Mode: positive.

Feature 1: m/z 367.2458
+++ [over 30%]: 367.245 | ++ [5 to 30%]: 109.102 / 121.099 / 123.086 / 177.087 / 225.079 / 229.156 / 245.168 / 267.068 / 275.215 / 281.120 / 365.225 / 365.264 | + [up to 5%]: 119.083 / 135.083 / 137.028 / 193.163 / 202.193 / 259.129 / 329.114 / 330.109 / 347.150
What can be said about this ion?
Tentative composition C19H36NaO5+. Retention 327 s.

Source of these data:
Sample origin: Mus musculus
Mass spectrometer: maXis
Method: C18 reverse phase, positive ESI LC-MS/MS
Time: d0 pre treatment
Material: feces
Treatment stage: Pre-treatment
Treatment: 6SL in drinking water
Keywords: Metabolomics
Repository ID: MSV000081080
